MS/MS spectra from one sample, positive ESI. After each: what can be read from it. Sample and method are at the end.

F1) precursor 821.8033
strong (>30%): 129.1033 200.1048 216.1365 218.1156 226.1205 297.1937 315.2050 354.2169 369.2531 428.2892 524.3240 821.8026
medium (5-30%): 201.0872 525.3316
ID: Not annotated. Eluted at 3.7 min.

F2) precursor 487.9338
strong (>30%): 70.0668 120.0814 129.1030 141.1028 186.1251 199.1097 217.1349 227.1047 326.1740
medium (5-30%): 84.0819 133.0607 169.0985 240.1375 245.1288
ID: By mass alone: 141.1028 C7H13N2O+. Eluted at 3.7 min.

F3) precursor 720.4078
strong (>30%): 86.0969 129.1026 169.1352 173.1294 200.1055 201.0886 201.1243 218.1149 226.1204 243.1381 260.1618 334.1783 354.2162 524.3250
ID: By mass alone: 129.1026 C6H13N2O+, 86.0969 C5H12N+. Often a marker: 86.0969 (leucine or isoleucine immonium); isomers are possible. Eluted at 3.7 min.

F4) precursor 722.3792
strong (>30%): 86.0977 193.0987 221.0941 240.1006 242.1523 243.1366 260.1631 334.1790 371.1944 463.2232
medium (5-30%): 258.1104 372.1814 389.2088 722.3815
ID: Not annotated. Eluted at 3.8 min.

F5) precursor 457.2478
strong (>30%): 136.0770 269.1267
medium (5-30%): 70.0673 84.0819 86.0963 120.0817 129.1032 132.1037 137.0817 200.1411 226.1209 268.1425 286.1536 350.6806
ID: By mass alone: 86.0963 C5H12N+. Eluted at 3.8 min.

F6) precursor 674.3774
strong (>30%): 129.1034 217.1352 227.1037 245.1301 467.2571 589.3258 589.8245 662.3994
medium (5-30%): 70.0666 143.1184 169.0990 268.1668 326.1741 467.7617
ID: By mass alone: 143.1184 C7H15N2O+. Eluted at 3.8 min.

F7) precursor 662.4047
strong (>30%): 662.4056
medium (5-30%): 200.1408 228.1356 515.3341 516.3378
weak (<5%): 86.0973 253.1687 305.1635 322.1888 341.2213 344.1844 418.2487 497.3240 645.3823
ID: No confident match or formula. Eluted at 3.8 min.

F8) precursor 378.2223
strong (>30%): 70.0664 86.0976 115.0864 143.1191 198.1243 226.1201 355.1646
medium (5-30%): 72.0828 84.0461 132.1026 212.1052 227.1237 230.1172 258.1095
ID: By mass alone: 115.0864 C5H11N2O+. Eluted at 3.8 min.

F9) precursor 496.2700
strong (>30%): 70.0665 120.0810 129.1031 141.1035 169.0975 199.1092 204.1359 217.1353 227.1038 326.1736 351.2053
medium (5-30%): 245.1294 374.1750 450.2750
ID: No confident match or formula. Eluted at 3.8 min.

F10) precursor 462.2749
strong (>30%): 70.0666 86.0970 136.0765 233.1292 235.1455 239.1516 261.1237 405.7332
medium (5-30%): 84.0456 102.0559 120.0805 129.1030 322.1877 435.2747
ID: By mass alone: 86.0970 C5H12N+. Often a marker: 86.0970 (leucine or isoleucine immonium); isomers are possible. Eluted at 3.9 min.

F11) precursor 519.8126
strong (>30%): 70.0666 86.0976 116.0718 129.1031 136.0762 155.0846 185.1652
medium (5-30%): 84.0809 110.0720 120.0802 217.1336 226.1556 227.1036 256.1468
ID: By mass alone: 155.0846 C12H11+, 136.0762 C8H10NO+, 84.0809 C5H10N+. Often a marker: 136.0762 (tyrosine immonium), 84.0809 (lysine or pipecolate immonium); isomers are possible. Eluted at 3.9 min.

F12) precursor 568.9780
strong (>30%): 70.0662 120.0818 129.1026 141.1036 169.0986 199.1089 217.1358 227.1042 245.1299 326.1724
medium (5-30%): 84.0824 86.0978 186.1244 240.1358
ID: By mass alone: 129.1026 C6H13N2O+. Eluted at 3.9 min.

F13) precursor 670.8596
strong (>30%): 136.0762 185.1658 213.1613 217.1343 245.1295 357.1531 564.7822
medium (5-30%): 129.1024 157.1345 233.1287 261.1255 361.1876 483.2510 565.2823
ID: By mass alone: 136.0762 C8H10NO+, 129.1024 C6H13N2O+. Often a marker: 136.0762 (tyrosine immonium); isomers are possible. Eluted at 3.9 min.

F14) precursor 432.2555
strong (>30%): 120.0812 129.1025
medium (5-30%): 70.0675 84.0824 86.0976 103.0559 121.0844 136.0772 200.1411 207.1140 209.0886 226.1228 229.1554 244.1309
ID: By mass alone: 129.1025 C6H13N2O+. Eluted at 3.9 min.

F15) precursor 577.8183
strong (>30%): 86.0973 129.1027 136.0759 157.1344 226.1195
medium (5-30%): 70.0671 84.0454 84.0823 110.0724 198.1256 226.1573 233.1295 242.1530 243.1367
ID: By mass alone: 136.0759 C8H10NO+, 129.1027 C6H13N2O+. Often a marker: 136.0759 (tyrosine immonium); isomers are possible. Eluted at 3.9 min.

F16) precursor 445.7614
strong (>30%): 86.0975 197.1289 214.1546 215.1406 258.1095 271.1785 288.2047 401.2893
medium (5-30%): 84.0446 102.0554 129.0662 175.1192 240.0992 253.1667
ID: By mass alone: 102.0554 C4H8NO2+, 84.0446 C4H6NO+. Often a marker: 84.0446 (glutamate or glutamine fragment); isomers are possible. Eluted at 3.9 min.

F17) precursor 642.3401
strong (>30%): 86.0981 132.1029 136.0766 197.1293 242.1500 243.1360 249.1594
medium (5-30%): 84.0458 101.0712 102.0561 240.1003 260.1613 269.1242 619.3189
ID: By mass alone: 101.0712 C4H9N2O+. Eluted at 4.0 min.

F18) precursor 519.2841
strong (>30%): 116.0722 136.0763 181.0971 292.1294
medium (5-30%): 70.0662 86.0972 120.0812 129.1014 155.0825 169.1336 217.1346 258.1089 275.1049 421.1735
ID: By mass alone: 169.1336 C9H17N2O+, 136.0763 C8H10NO+, 86.0972 C5H12N+. Often a marker: 136.0763 (tyrosine immonium), 86.0972 (leucine or isoleucine immonium); isomers are possible. Eluted at 4.0 min.

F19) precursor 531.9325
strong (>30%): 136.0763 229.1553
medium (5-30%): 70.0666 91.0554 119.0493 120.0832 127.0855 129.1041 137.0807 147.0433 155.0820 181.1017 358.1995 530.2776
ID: By mass alone: 136.0763 C8H10NO+. Often a marker: 136.0763 (tyrosine immonium); isomers are possible. Eluted at 4.0 min.

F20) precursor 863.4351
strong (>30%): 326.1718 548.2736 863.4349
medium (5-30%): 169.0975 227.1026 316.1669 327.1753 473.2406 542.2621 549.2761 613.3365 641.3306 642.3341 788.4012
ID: Mass differences fit C2H5NO2 to 788.4012. Eluted at 4.1 min.

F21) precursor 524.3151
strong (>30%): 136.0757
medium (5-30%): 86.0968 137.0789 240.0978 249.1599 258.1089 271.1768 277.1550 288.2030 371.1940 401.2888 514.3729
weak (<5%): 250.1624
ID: Ranked ion formulas (unconfirmed): C27H46N3O5S+, score 0.17. By mass alone: 136.0757 C8H10NO+, 86.0968 C5H12N+. Often a marker: 136.0757 (tyrosine immonium); isomers are possible. Eluted at 4.2 min.

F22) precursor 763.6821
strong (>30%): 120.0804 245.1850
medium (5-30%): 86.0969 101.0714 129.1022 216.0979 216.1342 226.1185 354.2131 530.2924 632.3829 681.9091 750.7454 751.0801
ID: By mass alone: 129.1022 C6H13N2O+, 101.0714 C4H9N2O+, 86.0969 C5H12N+. Often a marker: 86.0969 (leucine or isoleucine immonium); isomers are possible. Eluted at 4.3 min.

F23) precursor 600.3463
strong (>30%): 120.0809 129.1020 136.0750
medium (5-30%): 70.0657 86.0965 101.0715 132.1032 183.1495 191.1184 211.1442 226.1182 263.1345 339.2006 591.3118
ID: By mass alone: 101.0715 C4H9N2O+, 86.0965 C5H12N+, 70.0657 C4H8N+. Often a marker: 86.0965 (leucine or isoleucine immonium), 70.0657 (proline immonium); isomers are possible. Eluted at 4.3 min.

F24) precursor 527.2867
strong (>30%): 120.0807 219.1486 [C13H19N2O+] 247.1437 [C14H19N2O2+]
medium (5-30%): 72.0818 121.0836 136.0754 [C8H10NO+] 171.1490 [C9H19N2O+] 182.0811 [C9H12NO3+] 199.1437 [C10H19N2O2+] 220.1520 248.1470 281.1490 [C14H21N2O4+]
weak (<5%): 282.1522 346.2112 [C19H28N3O3+ (C9H11NO3 lost)]
ID: Tentatively Bilaid B, CC(C)C(NC(=O)C(N)Cc1ccccc1)C(=O)NC(C(=O)NC(Cc1ccc(O)cc1)C(=O)O)C(C)C or a related isomer (C28H38N4O6, [M+H]+). Class: Carboxylic acids and derivatives. Eluted at 4.3 min.
Candidates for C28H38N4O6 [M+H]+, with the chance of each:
  Bilaid B, CC(C)C(NC(=O)C(N)Cc1ccccc1)C(=O)NC(C(=O)NC(Cc1ccc(O)cc1)C(=O)O)C(C)C 64%
  not listed 36%

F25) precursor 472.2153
strong (>30%): 326.1431 [C12H24NO9+ (C10H10O lost)]
medium (5-30%): 70.0655 72.0821 120.0795 262.1248 275.1325 284.1308 285.1284 327.1479 340.1392 [C16H22NO7+ (C6H12O3 lost)] 349.1447 398.6833 399.1806 472.2158 [C22H34NO10+ (precursor)]
ID: Tentative composition C22H34NO10+. This spectrum alone may not be enough to confirm it. Eluted at 4.3 min.

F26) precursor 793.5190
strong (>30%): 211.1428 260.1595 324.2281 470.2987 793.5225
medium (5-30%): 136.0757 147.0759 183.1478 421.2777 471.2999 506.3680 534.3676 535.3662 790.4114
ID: By mass alone: 147.0759 C5H11N2O3+, 136.0757 C8H10NO+. Often a marker: 136.0757 (tyrosine immonium); isomers are possible. Eluted at 4.4 min.

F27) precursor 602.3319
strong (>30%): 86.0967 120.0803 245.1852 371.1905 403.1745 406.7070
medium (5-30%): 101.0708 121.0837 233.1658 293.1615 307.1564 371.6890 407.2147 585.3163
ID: By mass alone: 101.0708 C4H9N2O+, 86.0967 C5H12N+. Often a marker: 86.0967 (leucine or isoleucine immonium); isomers are possible. Eluted at 4.4 min.

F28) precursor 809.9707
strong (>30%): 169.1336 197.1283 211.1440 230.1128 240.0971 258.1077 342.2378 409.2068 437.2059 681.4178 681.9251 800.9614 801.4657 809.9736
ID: By mass alone: 169.1336 C9H17N2O+. Eluted at 4.4 min.

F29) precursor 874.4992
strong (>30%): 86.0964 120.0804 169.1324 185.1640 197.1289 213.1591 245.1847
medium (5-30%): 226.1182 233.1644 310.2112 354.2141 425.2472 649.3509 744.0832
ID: By mass alone: 86.0964 C5H12N+. Often a marker: 86.0964 (leucine or isoleucine immonium); isomers are possible. Eluted at 4.5 min.

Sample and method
Source given for the study: food metagenome
MS platform: maXis
Preparation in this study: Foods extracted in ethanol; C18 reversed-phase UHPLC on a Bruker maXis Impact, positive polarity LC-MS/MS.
Material: food
Extract: ethanol
Method: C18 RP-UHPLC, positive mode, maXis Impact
Dose: 10x dilution
Project: FOOD Project - Plate 1
Keywords: Global FoodOmics, plate_1, simple and complex
